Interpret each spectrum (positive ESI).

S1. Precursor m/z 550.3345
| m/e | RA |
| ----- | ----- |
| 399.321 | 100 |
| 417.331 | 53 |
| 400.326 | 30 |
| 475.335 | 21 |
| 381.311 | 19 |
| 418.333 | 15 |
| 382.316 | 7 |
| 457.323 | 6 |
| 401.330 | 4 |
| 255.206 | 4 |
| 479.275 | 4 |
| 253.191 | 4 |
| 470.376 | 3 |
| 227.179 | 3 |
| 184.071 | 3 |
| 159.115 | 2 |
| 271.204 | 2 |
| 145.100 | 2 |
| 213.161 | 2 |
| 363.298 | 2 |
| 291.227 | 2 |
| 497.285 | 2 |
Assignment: The ion is C27H52NO8S+. Elutes at 327 s.

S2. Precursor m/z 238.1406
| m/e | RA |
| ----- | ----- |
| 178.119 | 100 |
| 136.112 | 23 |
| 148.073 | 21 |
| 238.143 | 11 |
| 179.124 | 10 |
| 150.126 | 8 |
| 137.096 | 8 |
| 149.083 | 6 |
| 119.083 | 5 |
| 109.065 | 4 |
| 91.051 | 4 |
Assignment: Likely formula C13H19NO3 ([M+H]+, ion C13H20NO3+). Elutes at 328 s.
Peak assignments: 238.143 = precursor; 178.119 = C11H16NO+ loss of C2H4O2; 150.126 = C10H16N+ loss of C3H4O3; 148.073 = C9H10NO+ loss of C4H10O2; 137.096 = C9H13O+; 136.112 = C9H14N+; 119.083 = C9H11+; 109.065 = C7H9O+

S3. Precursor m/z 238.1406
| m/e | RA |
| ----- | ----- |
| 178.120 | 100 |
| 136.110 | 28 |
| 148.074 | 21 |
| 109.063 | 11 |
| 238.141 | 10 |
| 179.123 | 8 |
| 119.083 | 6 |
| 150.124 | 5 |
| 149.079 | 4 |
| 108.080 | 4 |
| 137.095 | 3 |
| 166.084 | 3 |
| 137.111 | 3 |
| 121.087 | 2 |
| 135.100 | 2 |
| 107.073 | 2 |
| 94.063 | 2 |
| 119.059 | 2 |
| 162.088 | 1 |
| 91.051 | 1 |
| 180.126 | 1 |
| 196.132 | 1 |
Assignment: Likely formula C13H19NO3 ([M+H]+, ion C13H20NO3+). This scan alone may not settle the call. Elutes at 331 s.
Peak assignments: 238.141 = precursor; 178.120 = C11H16NO+ loss of C2H4O2; 148.074 = C9H10NO+ loss of C4H10O2; 136.110 = C9H14N+; 119.083 = C9H11+; 109.063 = C7H9O+

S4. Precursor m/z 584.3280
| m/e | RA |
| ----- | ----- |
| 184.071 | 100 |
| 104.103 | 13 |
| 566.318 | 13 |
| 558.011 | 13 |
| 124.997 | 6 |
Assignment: Likely formula C30H50NO8P ([M+H]+, ion C30H51NO8P+). Likely class: Glycerophospholipids. This scan alone may not settle the call. Elutes at 348 s.
Peak assignments: 566.318 = C30H49NO7P+ loss of H2O; 184.071 = C5H15NO4P+; 124.997 = C2H6O4P+

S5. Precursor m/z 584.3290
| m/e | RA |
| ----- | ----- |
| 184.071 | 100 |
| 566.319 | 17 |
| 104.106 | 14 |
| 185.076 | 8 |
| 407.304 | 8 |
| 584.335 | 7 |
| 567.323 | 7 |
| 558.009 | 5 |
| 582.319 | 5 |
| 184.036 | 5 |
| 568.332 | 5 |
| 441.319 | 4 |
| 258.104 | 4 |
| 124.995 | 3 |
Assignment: Likely formula C30H50NO8P ([M+H]+, ion C30H51NO8P+). Likely class: Glycerophospholipids. Elutes at 369 s.
Peak assignments: 584.335 = precursor; 566.319 = C30H49NO7P+ loss of H2O; 184.071 = C5H15NO4P+; 104.106 = C5H14NO+

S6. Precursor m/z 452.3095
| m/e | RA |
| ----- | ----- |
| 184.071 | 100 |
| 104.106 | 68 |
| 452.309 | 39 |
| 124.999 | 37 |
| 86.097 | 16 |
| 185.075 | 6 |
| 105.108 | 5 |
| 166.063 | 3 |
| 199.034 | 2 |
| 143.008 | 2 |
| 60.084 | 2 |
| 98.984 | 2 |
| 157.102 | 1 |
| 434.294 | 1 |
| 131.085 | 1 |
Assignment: A weak lead: LPC O-14:1, C22H46NO6P, [M+H]+. Elutes at 380 s.
Peak assignments: 452.309 = precursor; 184.071 = C5H15NO4P+; 124.999 = C2H6O4P+; 104.106 = C5H14NO+; 86.097 = C5H12N+

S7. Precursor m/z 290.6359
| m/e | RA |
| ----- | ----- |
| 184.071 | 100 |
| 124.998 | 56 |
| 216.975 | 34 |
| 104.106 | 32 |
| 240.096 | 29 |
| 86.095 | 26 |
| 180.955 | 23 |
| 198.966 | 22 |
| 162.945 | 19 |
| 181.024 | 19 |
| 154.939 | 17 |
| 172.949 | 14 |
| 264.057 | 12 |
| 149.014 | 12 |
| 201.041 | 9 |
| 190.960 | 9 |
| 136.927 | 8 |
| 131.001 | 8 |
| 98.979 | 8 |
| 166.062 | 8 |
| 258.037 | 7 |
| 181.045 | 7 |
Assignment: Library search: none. No confident formula. Low-mass fragments fit 86.095 C5H12N+. Elutes at 388 s.

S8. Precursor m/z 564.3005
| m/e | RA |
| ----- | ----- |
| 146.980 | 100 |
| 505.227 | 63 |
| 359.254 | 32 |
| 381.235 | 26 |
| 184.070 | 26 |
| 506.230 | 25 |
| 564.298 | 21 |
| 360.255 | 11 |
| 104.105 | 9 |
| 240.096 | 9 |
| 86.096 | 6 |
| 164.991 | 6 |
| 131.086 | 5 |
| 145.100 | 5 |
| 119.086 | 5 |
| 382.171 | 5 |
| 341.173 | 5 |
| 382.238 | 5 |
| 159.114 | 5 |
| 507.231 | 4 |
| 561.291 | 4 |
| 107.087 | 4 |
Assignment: Probably LPC 20:5, C28H48NO7P, as [M+Na]+. Elutes at 388 s.
Peak assignments: 564.298 = precursor; 505.227 = C25H39NaO7P+ loss of C3H9N; 164.991 = C2H7NaO5P+; 146.980 = C2H5NaO4P+; 145.100 = C11H13+; 131.086 = C10H11+; 119.086 = C9H11+; 104.105 = C5H14NO+; 86.096 = C5H12N+

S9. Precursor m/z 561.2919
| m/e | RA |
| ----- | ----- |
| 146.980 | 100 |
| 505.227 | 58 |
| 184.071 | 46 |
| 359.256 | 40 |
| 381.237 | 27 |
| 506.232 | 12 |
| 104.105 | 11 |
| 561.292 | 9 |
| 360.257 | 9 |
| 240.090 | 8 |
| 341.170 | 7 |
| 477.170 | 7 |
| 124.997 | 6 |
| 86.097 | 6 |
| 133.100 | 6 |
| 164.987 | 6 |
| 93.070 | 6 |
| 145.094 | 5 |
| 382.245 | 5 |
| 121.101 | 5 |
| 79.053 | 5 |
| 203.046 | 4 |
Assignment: Tentative composition C26H46N2O9P+. This ion alone may not settle the call. Elutes at 389 s.
Peak assignments: 561.292 = precursor; 505.227 = C22H38N2O9P+ loss of C4H8; 184.071 = C5H15NO4P+; 133.100 = C10H13+; 121.101 = C9H13+; 104.105 = C5H14NO+; 93.070 = C7H9+; 86.097 = C5H12N+; 79.053 = C6H7+

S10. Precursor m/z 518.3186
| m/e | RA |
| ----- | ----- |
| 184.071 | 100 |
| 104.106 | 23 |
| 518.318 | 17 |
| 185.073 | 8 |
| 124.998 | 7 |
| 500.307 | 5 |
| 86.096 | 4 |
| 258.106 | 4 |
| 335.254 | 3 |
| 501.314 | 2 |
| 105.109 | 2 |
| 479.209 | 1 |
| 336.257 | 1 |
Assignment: Likely formula C26H48NO7P ([M+H]+, ion C26H49NO7P+). Likely class: Glycerophospholipids. Elutes at 391 s.
Peak assignments: 518.318 = precursor; 500.307 = C26H47NO6P+ loss of H2O; 184.071 = C5H15NO4P+; 124.998 = C2H6O4P+; 104.106 = C5H14NO+; 86.096 = C5H12N+

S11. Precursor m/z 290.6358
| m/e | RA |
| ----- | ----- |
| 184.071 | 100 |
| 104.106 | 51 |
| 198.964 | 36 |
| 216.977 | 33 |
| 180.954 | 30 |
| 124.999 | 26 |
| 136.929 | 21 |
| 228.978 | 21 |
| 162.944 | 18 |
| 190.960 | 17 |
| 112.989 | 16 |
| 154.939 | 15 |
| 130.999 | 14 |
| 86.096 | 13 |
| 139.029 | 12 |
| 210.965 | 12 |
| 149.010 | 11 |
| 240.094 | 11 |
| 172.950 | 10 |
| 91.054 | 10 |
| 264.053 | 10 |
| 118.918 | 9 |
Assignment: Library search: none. No confident formula. Low-mass fragments fit 86.096 C5H12N+. Elutes at 392 s.

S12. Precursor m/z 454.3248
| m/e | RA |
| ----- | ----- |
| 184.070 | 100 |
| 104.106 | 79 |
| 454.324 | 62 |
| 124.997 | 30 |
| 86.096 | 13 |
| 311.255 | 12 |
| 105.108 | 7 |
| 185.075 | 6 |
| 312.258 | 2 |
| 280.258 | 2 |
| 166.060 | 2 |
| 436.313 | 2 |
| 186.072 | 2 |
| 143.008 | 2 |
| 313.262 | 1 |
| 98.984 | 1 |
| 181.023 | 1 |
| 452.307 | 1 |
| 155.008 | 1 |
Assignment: Probably LPC O-14:0, C22H48NO6P, as [M+H]+. Elutes at 394 s.
Peak assignments: 454.324 = precursor; 311.255 = C19H35O3+; 184.070 = C5H15NO4P+; 124.997 = C2H6O4P+; 104.106 = C5H14NO+; 86.096 = C5H12N+

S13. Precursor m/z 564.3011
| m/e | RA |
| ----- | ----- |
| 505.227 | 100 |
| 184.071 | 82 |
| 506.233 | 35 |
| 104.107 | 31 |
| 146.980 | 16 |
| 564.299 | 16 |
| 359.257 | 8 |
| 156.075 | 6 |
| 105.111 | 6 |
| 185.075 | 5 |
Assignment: Probably LPC 20:5, C28H48NO7P, as [M+Na]+. Elutes at 395 s.
Peak assignments: 564.299 = precursor; 505.227 = C25H39NaO7P+ loss of C3H9N; 146.980 = C2H5NaO4P+; 104.107 = C5H14NO+

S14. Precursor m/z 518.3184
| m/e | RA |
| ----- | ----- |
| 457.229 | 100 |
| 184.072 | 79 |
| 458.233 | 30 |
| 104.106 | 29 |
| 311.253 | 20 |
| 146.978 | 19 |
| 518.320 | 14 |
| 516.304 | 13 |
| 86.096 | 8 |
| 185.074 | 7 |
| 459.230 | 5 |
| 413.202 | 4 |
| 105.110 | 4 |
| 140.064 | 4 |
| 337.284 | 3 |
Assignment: Likely formula C26H48NO7P ([M+H]+, ion C26H49NO7P+). Elutes at 395 s.

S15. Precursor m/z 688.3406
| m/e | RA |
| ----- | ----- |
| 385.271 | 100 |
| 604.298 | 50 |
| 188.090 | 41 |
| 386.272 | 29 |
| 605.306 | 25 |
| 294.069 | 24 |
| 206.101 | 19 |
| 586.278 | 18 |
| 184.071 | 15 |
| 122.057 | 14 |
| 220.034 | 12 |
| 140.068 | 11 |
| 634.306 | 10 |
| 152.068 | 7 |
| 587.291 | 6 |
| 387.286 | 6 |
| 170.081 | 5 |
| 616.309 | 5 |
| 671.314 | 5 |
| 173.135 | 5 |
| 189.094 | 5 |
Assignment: [M+H]+ of C33H54NO12P; a weak lead is CCC=CCC=CCC=CCC=CCC=CCC=CCCC(=O)OC(CO)COP(=O)(O)OCCNCC1(O)OCC(O)C(O)C1O or something close to it. Elutes at 401 s.
Candidates for C33H54NO12P [M+H]+, with the chance of each: 0.37 CCC=CCC=CCC=CCC=CCC=CCC=CCCC(=O)OC(CO)COP(=O)(O)OCCNCC1(O)OCC(O)C(O)C1O; 0.33 CCC=CCC=CCC=CCC=CCC=CCC=CCCC(=O)OCC(O)COP(=O)(O)OCCNCC1(O)OCC(O)C(O)C1O; 0.30 other
Peak assignments: 671.314 = C33H52O12P+ loss of NH3; 634.306 = C33H49NO9P+ loss of 3 H2O; 605.306 = C29H50O11P+ loss of C4H5NO; 604.298 = C32H47NO8P+ loss of CH8O4; 587.291 = C29H48O10P+; 387.286 = C25H39O3+; 220.034 = C7H11NO5P+; 206.101 = C8H16NO5+; 188.090 = C8H14NO4+; 184.071 = C5H15NO4P+; 170.081 = C8H12NO3+; 152.068 = C8H10NO2+

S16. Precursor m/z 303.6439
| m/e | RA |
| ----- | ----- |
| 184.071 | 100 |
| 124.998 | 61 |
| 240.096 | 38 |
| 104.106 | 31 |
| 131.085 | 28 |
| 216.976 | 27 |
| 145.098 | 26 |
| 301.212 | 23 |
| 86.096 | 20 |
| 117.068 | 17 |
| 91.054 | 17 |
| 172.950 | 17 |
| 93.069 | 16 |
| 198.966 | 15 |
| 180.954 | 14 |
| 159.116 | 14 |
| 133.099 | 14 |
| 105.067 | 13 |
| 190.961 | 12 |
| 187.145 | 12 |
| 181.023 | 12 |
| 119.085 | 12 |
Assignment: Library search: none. No confident formula. Low-mass fragments fit 86.096 C5H12N+. Elutes at 406 s.

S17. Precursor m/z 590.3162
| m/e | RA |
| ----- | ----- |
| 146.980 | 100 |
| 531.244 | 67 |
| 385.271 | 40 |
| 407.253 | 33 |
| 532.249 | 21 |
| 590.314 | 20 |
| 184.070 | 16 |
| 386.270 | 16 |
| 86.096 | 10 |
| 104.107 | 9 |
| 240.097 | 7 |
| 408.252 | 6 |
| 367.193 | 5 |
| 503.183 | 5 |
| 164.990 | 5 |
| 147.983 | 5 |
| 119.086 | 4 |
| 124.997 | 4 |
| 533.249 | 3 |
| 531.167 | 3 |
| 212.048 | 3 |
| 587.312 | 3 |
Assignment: A weak lead: LPC 22:6, C30H50NO7P, [M+Na]+. Elutes at 406 s.
Peak assignments: 590.314 = precursor; 531.244 = C27H41NaO7P+ loss of C3H9N; 164.990 = C2H7NaO5P+; 146.980 = C2H5NaO4P+; 104.107 = C5H14NO+; 86.096 = C5H12N+

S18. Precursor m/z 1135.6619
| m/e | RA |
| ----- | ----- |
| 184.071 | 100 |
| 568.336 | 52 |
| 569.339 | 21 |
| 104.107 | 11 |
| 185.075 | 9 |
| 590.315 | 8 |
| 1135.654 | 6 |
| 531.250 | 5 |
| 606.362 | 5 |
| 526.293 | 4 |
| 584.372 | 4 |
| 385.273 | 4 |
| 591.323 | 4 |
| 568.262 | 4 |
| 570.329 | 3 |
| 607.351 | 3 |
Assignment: Tentative composition C60H101N2O14P2+. Elutes at 407 s.
Peak assignments: 1135.654 = precursor; 184.071 = C5H15NO4P+; 104.107 = C5H14NO+

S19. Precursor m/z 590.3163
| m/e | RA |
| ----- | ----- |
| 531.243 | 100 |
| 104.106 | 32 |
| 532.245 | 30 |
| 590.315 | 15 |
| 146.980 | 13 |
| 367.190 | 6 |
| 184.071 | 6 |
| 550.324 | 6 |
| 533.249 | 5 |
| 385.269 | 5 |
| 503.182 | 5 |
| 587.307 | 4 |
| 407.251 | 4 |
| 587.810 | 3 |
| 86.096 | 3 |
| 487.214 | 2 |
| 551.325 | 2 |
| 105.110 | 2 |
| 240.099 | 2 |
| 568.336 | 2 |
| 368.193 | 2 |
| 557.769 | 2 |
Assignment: A weak lead: LPC 22:6, C30H50NO7P, [M+Na]+. Elutes at 409 s.
Peak assignments: 590.315 = precursor; 531.243 = C27H41NaO7P+ loss of C3H9N; 146.980 = C2H5NaO4P+; 104.106 = C5H14NO+

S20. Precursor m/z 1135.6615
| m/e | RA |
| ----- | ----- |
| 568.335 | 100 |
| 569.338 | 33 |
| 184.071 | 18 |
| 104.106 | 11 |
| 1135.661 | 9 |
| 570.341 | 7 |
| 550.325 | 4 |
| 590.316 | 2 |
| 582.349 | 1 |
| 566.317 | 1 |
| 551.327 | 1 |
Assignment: The ion is C60H101N2O14P2+. Some main peaks are unassigned, so the spectrum may be mixed. Elutes at 411 s.

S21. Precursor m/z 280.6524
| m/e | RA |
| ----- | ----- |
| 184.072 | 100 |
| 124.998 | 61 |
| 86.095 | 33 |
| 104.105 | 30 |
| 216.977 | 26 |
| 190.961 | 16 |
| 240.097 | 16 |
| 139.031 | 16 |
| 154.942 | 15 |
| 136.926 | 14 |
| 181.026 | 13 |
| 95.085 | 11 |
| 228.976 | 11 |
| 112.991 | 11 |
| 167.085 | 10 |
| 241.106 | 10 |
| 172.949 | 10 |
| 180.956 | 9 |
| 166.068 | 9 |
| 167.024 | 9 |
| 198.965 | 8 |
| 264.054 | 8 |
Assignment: Likely inorganic or metal-containing ion. This scan alone may not settle the call. Elutes at 425 s.

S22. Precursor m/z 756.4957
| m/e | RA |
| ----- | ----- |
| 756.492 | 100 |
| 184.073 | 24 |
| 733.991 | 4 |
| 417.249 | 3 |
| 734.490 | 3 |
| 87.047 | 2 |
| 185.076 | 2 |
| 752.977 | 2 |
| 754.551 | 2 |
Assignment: Probably PC 36:8, C44H72NO8P, as [M+H-H2O]+. This scan alone may not settle the call. Elutes at 615 s.

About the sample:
Source given for the study: food metagenome
MS platform: maXis
Extract: ethanol-water (19:1)
Material: Mackerel_raw
Setting: solid material, frozen
Method: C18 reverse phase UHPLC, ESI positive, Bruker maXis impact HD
Project: GFOP - Food - Beverage - Data set 1
